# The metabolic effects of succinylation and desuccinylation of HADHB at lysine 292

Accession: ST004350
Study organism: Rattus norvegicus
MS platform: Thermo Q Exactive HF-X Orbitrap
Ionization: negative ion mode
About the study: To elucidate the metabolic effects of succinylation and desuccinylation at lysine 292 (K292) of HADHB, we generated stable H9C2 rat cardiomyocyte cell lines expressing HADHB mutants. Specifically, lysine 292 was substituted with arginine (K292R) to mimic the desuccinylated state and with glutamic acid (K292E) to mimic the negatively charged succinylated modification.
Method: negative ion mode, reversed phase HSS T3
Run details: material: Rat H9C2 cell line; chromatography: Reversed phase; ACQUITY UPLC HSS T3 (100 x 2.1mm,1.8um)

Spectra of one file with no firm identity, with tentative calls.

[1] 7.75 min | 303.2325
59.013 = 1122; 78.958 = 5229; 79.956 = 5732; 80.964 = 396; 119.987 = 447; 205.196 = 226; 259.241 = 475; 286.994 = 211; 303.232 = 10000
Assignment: Ion formula probably C20H31O2-.

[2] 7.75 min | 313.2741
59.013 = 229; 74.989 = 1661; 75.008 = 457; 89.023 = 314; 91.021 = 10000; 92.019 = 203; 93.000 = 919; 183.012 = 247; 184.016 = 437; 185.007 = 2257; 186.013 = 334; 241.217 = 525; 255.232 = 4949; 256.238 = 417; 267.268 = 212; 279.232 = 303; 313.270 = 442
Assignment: The ion is C19H37O3-.

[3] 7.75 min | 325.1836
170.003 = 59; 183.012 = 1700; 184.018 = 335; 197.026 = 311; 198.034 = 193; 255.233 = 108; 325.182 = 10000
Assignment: The ion is C18H29O3S-.

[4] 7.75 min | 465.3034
78.958 = 351; 96.959 = 10000 HO4S-; 465.298 = 4780 C27H45O4S- precursor
Assignment: Likely cholesterol sulfate, CC(C)CCCC(C)C1CCC2C3CC=C4CC(OS(=O)(=O)O)CCC4(C)C3CCC12C or a close isomer (C27H46O4S, [M-H]-). Estimated probability 0.81.
Ranked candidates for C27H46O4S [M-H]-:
- cholesterol sulfate, CC(C)CCCC(C)C1CCC2C3CC=C4CC(OS(=O)(=O)O)CCC4(C)C3CCC12C, p=49%
- CC(CCC(C)(C)C)C1CCC2C3CC=C4CC(OS(=O)(=O)O)CCC4(C)C3CCC12C, p=5%
- CCC(C)CCC(C)C1CCC2C3CC=C4CC(OS(=O)(=O)O)CCC4(C)C3CCC12C (in silico), p=3%
- other, p=43%

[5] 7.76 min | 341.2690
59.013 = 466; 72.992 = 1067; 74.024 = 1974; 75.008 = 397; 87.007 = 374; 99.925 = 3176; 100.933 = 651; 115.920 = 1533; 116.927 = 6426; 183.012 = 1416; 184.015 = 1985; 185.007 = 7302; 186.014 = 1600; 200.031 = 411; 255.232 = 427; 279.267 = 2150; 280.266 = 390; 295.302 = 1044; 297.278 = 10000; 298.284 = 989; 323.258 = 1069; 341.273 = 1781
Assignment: Likely formula C20H38O4 ([M-H]-, ion C20H37O4-).

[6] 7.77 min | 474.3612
59.013 = 81 C2H3O2-; 78.958 = 325; 79.956 = 1656; 80.964 = 1830 HO3S-; 95.933 = 50; 96.959 = 438 HO4S-; 106.980 = 730 C2H3O3S-; 116.927 = 53; 124.006 = 477 C2H6NO3S-; 152.000 = 81; 162.837 = 244; 205.158 = 432 C14H21O-; 206.162 = 294; 267.113 = 80; 268.119 = 52; 269.093 = 67; 279.232 = 68; 393.336 = 95 C25H45O3- (CH7NOS lost); 408.384 = 51; 458.257 = 205; 474.360 = 10000 C26H52NO4S- precursor
Assignment: Tentatively N-tetracosanoyl-taurine, CCCCCCCCCCCCCCCCCCCCCCCC(=O)NCCS(=O)(=O)O or a related isomer (C26H53NO4S, [M-H]-). Estimated probability 0.63.
Ranked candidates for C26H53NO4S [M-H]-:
- N-tetracosanoyl-taurine, CCCCCCCCCCCCCCCCCCCCCCCC(=O)NCCS(=O)(=O)O, p=63%
- other, p=37%

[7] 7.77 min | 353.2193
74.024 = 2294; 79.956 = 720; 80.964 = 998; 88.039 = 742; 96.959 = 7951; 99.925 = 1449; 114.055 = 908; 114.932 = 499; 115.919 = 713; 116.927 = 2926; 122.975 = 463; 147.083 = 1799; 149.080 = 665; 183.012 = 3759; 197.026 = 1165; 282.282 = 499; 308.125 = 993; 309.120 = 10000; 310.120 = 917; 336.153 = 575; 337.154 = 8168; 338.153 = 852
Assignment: By mass alone: 114.055 C5H8NO2-, 88.039 C3H6NO2-, 74.024 C2H4NO2-. Commonly read as 74.024 (glycinate), though other structures fit.

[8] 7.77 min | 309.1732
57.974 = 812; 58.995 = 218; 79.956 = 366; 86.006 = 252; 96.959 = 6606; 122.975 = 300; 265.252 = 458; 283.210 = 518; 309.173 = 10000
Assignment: Formula candidates: C14H29O5S- (score 0.55, explains 48%). The first would be C14H30O5S as [M-H]-. Assuming C14H29O5S-: peaks explained: 122.975 C2H3O4S-, 96.959 HO4S-.

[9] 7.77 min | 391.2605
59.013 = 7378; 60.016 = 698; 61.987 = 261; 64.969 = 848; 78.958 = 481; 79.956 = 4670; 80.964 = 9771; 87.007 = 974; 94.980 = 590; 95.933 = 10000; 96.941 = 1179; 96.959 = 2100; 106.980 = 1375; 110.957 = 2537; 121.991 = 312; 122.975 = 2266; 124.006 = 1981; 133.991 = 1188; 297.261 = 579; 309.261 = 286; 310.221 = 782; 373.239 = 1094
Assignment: Ion formula probably C21H40ClO4-. This ion alone may not settle the call. Some main peaks are unassigned, so the spectrum may be mixed.

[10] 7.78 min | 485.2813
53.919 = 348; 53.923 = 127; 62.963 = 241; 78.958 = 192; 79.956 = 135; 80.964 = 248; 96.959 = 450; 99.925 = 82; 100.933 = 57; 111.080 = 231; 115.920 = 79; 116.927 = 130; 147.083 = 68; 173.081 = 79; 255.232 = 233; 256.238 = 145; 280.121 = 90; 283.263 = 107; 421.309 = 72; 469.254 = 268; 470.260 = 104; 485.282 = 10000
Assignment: Ion formula probably C29H42O4P-.

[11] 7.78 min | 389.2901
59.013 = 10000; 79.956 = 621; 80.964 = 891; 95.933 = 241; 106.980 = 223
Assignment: Formula candidates: C21H41O6- (score 0.48, explains 48%). By mass alone: 59.013 C2H3O2-.

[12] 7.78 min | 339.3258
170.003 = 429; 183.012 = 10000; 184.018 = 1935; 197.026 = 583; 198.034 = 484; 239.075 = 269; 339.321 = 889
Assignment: Ion formula probably C22H43O2-.

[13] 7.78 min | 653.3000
78.958 = 10000 O3P-; 148.999 = 357; 285.124 = 928 C14H22O4P-; 355.165 = 290; 447.131 = 875 C19H29O8P2-; 653.300 = 2198 C33H51O9P2- precursor
Assignment: Ion formula probably C33H51O9P2-. Estimated probability 0.64.

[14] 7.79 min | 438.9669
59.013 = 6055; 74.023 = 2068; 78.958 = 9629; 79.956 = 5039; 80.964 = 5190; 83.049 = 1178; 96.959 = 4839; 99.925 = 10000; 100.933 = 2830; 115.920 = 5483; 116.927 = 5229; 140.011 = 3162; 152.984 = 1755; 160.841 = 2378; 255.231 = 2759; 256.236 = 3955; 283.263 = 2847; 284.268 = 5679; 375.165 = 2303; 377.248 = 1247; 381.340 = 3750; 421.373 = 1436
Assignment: By mass alone: 83.049 C5H7O-.

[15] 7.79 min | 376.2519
78.958 = 1863; 79.956 = 3259; 80.964 = 4089 HO3S-; 81.952 = 168; 82.960 = 109; 91.021 = 109; 94.060 = 85; 94.980 = 568 CH3O3S-; 96.959 = 1511 HO4S-; 106.980 = 840 C2H3O3S-; 119.974 = 153; 124.006 = 571 C2H6NO3S-; 137.130 = 2625; 137.986 = 84; 138.134 = 243; 226.997 = 714; 227.995 = 499; 228.996 = 102; 310.273 = 87; 331.369 = 89; 332.297 = 99; 376.251 = 10000 C19H38NO4S- precursor
Assignment: Likely formula C19H39NO4S ([M-H]-, ion C19H38NO4S-). Estimated probability 0.96.
Ranked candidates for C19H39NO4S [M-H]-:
- 2-(heptadecanoylamino)ethanesulfonic acid, CCCCCCCCCCCCCCCCC(=O)NCCS(=O)(=O)O, p=19%
- other, p=81%
